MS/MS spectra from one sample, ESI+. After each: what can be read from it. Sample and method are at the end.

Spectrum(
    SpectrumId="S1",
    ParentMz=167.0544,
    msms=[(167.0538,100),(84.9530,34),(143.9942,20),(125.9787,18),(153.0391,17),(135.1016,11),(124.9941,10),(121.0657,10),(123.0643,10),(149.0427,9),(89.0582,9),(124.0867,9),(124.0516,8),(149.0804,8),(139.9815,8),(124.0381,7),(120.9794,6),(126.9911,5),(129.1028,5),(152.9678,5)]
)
Mass differences fit H2O to 149.0427, CO2 to 123.0643. Observed at 35 s.

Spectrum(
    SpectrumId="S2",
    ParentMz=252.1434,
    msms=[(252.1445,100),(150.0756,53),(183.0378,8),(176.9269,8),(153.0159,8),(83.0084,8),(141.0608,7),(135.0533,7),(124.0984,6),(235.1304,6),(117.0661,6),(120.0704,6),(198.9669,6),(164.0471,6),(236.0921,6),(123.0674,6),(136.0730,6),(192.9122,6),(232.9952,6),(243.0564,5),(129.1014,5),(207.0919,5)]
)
Tentative formulas, best first: C10H22NO6+, score 0.19. Observed at 41 s.

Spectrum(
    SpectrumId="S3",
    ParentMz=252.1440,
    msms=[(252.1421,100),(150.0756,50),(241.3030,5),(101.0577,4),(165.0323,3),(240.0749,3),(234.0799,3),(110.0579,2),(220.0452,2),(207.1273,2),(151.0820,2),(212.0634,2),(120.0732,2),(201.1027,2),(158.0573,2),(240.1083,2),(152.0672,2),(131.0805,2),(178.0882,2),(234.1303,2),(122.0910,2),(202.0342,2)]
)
Tentative formulas, best first: C10H22NO6+, score 0.14. Observed at 41 s.

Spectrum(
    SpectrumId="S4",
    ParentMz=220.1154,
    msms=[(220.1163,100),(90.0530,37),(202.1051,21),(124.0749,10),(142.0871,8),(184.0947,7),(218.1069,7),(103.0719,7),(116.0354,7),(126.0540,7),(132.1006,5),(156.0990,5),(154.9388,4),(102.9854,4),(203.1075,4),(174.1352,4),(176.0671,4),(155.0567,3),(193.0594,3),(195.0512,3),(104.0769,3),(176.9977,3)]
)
Mass differences fit H2O to 202.1051, 2 H2O to 184.0947, CH2O2 + H2O to 156.0990. Observed at 51 s.

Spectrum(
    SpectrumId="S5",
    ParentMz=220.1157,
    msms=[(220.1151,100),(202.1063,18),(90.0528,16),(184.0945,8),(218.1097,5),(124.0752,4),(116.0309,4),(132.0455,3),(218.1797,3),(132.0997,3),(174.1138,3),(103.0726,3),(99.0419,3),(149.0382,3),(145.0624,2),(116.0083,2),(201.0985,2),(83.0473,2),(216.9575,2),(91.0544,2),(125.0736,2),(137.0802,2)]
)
Mass differences fit 2 H2O to 184.0945. Observed at 52 s.

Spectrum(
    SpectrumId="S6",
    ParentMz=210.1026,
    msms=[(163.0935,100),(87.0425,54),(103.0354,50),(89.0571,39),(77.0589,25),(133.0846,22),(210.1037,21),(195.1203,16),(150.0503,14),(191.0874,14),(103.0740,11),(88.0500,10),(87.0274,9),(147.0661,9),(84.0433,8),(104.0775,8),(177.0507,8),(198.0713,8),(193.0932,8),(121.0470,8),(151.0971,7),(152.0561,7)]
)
No annotation. Observed at 52 s.

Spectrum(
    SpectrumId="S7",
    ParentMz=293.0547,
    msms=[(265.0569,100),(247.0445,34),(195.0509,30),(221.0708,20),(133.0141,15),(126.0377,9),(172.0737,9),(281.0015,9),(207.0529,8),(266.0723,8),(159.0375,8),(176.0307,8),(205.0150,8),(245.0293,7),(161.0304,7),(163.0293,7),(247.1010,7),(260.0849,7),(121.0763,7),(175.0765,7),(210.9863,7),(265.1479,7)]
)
Ion formula probably C16H9N2O4+. This scan alone may not settle the call. Observed at 53 s.

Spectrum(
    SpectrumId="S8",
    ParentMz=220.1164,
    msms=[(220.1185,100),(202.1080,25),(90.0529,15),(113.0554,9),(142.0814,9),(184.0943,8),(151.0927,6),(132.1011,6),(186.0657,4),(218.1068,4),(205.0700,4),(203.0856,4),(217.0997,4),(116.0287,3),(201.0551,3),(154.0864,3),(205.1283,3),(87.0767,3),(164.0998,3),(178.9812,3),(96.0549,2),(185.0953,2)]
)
Ion formula probably C9H18NO5+. This scan alone may not settle the call. Observed at 53 s.

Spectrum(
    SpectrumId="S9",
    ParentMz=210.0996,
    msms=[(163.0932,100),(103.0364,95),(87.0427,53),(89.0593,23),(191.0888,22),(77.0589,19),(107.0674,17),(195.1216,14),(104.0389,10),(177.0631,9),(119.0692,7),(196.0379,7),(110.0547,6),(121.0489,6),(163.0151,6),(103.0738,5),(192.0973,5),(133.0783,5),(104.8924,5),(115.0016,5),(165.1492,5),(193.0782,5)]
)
Fragments with one fitting formula: 89.0593 C4H9O2+, 77.0589 C3H9O2+. Possible markers: 89.0593 (polyethylene glycol unit). Observed at 53 s.

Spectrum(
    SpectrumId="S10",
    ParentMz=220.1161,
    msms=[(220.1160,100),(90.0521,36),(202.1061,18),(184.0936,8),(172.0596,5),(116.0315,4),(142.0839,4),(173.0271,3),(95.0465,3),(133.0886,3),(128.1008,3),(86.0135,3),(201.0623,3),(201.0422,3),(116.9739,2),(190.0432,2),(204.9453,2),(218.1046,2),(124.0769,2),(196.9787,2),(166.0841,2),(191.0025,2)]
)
Mass differences fit H2O to 202.1061, 2 H2O to 184.0936. Observed at 54 s.

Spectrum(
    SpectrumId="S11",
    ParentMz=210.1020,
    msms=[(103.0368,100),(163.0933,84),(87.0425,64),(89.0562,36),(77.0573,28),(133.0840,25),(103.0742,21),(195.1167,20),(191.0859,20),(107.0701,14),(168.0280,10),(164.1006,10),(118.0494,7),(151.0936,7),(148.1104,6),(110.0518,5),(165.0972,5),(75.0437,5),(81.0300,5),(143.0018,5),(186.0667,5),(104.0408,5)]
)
Unassigned. Observed at 57 s.

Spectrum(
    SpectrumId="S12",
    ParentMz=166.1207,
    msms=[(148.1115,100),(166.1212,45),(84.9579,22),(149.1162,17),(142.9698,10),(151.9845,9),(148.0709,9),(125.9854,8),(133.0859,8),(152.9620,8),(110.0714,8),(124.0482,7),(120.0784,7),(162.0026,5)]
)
Fragments with one fitting formula: 148.1115 C10H14N+. Observed at 91 s.

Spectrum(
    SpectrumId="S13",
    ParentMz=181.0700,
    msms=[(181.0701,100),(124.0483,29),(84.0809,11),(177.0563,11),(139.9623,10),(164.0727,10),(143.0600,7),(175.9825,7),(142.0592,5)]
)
No confident match or formula. Observed at 91 s.

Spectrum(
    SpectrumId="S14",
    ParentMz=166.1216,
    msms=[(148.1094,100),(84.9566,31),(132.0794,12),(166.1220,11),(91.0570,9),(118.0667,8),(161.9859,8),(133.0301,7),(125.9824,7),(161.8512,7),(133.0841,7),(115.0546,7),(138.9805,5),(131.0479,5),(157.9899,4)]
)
Ion formula probably C10H16NO+. This scan alone may not settle the call. Observed at 93 s.

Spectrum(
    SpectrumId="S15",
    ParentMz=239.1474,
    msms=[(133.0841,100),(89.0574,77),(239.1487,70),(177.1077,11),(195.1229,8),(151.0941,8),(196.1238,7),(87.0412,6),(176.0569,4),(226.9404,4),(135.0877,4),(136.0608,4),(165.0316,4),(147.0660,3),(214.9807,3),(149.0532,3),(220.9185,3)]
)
Composition C10H23O6+; not identified further. This scan alone may not settle the call. Some main peaks are unassigned, so the spectrum may be mixed. Observed at 104 s.

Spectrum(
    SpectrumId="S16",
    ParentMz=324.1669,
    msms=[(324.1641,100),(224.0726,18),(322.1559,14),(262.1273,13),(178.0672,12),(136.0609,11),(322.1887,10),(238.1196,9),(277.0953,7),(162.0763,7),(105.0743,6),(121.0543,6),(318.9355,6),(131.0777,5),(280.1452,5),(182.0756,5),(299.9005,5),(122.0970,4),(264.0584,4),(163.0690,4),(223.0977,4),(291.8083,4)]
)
Fragments with one fitting formula: 122.0970 C8H12N+. Observed at 118 s.

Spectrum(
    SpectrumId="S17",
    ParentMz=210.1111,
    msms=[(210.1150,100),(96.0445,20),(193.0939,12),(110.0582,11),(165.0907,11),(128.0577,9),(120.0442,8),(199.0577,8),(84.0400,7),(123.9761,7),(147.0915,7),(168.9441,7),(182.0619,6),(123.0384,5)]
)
Fragments with one fitting formula: 147.0915 C9H11N2+, 96.0445 C5H6NO+. Observed at 120 s.

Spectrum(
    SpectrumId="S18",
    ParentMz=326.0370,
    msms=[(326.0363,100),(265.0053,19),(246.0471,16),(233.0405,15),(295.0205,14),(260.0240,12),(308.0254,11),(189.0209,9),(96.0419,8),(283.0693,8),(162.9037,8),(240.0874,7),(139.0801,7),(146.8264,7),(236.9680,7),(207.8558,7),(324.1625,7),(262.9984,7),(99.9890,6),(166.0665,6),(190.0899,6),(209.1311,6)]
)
Ion formula probably C11H12N5O3S2+. Observed at 122 s.

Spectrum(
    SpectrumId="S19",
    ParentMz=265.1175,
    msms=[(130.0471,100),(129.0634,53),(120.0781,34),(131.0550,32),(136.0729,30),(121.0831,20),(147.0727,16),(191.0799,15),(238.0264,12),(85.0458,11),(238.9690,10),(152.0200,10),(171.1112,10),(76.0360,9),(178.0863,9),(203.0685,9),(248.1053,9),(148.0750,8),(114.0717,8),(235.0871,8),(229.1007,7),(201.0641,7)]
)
Composition C13H17N2O4+; not identified further. Some main peaks are unassigned, so the spectrum may be mixed. Observed at 126 s.

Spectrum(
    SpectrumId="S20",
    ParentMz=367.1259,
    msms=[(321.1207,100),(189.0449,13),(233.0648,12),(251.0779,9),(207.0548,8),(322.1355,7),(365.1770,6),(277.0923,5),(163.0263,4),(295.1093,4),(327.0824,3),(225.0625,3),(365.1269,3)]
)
Likely formula C18H17F3N2O3 ([M+H]+, ion C18H18F3N2O3+). This scan alone may not settle the call. Confidence 0.80. Observed at 128 s.
Possible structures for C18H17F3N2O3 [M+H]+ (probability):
25% Ridogrel, O=C(O)CCCCON=C(c1cccnc1)c1cccc(C(F)(F)F)c1
75% other
Peak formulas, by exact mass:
321.1207: C17H16F3N2O+ loss of CH2O2
251.0779: C13H10F3N2+
207.0548: C10H8FN2O2+

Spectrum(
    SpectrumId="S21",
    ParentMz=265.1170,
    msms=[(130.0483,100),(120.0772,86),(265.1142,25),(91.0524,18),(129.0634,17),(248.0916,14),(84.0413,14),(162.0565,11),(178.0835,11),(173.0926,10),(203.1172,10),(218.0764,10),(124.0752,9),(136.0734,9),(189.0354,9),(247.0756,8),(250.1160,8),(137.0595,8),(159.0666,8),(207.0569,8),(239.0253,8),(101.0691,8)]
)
Ion formula probably C13H17N2O4+. Observed at 128 s.

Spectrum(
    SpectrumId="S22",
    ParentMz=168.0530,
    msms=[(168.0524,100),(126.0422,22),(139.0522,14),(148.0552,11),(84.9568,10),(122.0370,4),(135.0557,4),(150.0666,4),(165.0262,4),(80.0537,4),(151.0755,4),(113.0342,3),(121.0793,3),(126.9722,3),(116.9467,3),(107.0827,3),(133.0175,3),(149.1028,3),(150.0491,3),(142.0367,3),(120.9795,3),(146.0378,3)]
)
Mass differences fit C2H2O to 126.0422. Fragments with one fitting formula: 113.0342 C4H5N2O2+. Observed at 129 s.

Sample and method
Sample origin: Homo sapiens
Mass spectrometer: maXis impact HD
Study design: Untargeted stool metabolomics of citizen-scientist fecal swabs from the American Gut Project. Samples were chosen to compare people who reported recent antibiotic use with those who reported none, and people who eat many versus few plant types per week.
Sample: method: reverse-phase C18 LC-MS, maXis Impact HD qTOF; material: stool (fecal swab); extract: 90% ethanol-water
Data set: American Gut Phase 1 - Metabolomics
Keywords: human, stool, fecal, metabolome
